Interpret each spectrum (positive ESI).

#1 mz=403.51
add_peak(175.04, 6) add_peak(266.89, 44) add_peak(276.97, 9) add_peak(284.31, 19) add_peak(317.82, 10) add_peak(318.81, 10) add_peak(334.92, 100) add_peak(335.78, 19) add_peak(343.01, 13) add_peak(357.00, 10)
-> Reads as inorganic or metal-containing ion. (p = 0.65). Retention time: 599 s.

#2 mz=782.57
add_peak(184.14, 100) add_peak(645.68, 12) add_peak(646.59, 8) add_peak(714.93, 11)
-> Ion formula probably C44H81NO8P+. Retention time: 691 s.

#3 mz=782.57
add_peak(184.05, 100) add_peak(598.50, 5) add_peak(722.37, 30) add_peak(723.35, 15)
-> Ion formula probably C44H81NO8P+. Retention time: 827 s.

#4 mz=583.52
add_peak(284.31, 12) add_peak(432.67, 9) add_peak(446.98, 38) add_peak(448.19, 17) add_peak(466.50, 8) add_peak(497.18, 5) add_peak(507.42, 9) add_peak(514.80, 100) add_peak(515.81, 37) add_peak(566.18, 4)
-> Reads as inorganic or metal-containing ion. (p = 0.65). Retention time: 1122 s.

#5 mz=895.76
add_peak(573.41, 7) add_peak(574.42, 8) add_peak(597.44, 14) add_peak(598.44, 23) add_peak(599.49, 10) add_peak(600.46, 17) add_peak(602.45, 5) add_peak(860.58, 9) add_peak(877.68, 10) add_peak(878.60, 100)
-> Ion formula probably C57H100NO6+. The selected precursor is its M+1 isotope peak. Retention time: 1352 s.

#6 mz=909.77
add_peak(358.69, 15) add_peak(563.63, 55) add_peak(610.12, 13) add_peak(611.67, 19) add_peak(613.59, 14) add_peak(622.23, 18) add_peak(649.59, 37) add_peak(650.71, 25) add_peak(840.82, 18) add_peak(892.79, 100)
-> Ion formula probably C57H101N2O6+. This ion alone may not settle the call. Retention time: 1358 s.

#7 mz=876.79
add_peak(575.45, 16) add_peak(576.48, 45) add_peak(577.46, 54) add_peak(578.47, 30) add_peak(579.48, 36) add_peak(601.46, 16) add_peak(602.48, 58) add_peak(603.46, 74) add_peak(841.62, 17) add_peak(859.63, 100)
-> Ion formula probably C55H106NO6+. This scan alone may not settle the call. Retention time: 1524 s.

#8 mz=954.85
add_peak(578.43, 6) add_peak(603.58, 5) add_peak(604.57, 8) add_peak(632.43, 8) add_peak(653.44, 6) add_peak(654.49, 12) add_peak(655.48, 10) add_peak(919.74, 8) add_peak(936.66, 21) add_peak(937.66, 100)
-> Ion formula probably C61H112NO6+. Retention time: 1542 s.

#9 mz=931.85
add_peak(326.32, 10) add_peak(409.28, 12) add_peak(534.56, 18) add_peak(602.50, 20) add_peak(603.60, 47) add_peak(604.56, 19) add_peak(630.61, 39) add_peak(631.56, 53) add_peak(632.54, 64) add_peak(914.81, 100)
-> Ion formula probably C59H112NO6+. The selected precursor is its M+1 isotope peak. (p = 0.78). Retention time: 1580 s.

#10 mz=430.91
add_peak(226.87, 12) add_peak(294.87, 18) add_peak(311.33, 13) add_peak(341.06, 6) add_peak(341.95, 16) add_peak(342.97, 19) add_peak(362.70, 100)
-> Reads as inorganic or metal-containing ion. (p = 0.65). Retention time: 1776 s.

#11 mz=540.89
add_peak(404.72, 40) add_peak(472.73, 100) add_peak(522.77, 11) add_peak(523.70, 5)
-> Reads as inorganic or metal-containing ion. (p = 0.65). Retention time: 1861 s.

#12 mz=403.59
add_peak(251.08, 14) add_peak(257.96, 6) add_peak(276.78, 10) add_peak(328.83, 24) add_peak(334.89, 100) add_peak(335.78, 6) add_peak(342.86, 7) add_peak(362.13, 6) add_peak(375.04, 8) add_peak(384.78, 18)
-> Reads as inorganic or metal-containing ion. (p = 0.65). Retention time: 1966 s.

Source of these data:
Sample origin: Mus musculus
Acquired on: LTQ-FT Thermo Scientific
Material: hepatocyte lipid droplets
Genotype: wild type
Treatment: fed normal chow diet
Method: TG positive mode LC-MS, LTQ ion trap
Study: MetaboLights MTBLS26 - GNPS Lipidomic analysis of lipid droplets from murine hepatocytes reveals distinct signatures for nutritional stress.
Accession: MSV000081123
